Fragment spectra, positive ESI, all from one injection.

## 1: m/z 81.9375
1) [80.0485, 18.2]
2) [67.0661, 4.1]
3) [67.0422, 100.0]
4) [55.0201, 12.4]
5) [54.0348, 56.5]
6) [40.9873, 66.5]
Likely inorganic or metal-containing ion. This scan alone may not settle the call. Estimated probability 0.78. RT 20.7 min.

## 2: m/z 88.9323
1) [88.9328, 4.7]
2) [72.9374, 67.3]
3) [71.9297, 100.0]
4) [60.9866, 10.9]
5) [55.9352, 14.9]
Likely inorganic or metal-containing ion. Estimated probability 0.80. RT 20.7 min.

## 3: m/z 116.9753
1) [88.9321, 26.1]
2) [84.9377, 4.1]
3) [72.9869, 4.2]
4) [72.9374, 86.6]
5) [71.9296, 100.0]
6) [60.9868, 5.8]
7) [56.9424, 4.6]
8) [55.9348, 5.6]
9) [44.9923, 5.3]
Likely inorganic or metal-containing ion. Estimated probability 0.80. RT 20.8 min.

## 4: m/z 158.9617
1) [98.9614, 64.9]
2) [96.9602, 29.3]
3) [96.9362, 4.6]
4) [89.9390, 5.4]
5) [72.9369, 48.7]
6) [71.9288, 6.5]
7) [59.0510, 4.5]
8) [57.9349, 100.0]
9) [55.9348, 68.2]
Likely inorganic or metal-containing ion. Estimated probability 0.80. RT 21.0 min.

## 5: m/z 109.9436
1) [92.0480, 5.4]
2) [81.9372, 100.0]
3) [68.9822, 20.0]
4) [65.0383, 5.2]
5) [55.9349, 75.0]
Likely inorganic or metal-containing ion. Estimated probability 0.80. RT 20.9 min.

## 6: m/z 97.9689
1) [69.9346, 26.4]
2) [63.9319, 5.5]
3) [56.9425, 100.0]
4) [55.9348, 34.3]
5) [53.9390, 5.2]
Likely inorganic or metal-containing ion. Estimated probability 0.80. RT 21.0 min.

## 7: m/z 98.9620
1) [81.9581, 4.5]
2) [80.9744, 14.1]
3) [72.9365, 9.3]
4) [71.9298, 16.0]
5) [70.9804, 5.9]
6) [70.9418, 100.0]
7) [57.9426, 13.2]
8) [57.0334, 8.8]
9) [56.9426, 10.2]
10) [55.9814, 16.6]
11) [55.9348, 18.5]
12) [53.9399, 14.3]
Likely inorganic or metal-containing ion. Estimated probability 0.80. RT 20.7 min.

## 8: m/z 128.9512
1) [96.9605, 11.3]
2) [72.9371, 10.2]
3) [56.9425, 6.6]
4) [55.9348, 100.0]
Likely inorganic or metal-containing ion. Estimated probability 0.80. RT 20.8 min.

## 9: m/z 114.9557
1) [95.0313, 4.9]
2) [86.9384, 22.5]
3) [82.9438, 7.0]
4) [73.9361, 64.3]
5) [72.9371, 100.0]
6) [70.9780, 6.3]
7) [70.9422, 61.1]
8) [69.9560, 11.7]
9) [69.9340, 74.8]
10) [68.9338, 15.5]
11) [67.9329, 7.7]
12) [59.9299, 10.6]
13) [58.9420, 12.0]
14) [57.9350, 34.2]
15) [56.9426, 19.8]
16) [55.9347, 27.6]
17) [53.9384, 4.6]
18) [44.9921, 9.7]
Likely inorganic or metal-containing ion. Estimated probability 0.80. RT 20.8 min.

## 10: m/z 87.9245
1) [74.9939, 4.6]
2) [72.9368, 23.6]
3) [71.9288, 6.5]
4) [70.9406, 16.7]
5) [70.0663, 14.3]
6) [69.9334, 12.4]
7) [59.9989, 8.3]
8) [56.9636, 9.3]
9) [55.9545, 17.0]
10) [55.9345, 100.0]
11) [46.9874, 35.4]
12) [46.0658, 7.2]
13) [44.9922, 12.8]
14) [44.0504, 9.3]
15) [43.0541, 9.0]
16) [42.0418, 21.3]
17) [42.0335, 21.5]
Likely inorganic or metal-containing ion. Estimated probability 0.80. RT 21.0 min.

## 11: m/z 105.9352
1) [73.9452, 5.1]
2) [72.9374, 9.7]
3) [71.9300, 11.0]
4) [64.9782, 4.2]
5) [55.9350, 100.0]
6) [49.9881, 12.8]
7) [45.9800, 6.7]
Likely inorganic or metal-containing ion. Estimated probability 0.80. RT 20.9 min.

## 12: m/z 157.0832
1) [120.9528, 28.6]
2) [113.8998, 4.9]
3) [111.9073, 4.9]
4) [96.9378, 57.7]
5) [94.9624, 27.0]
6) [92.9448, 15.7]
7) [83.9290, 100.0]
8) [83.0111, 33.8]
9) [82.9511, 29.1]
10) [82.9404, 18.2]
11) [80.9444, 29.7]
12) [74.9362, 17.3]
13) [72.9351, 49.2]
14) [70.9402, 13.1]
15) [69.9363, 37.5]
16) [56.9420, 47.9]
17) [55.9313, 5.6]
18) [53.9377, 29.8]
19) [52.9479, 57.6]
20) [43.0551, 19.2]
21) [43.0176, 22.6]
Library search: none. No formula scored well. By mass alone: 43.0551 C3H7+. RT 20.8 min.

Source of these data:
Organism or sample type: Homo sapiens
Mass spectrometer: 6545 Q-TOF LC/MS
Study design: The study tests how chromatographic conditions affect compound identification in untargeted metabolomics of human samples. HILIC and reversed-phase LC were compared while varying injection volume, sample dilution, gradient length and iterative acquisition.
Study: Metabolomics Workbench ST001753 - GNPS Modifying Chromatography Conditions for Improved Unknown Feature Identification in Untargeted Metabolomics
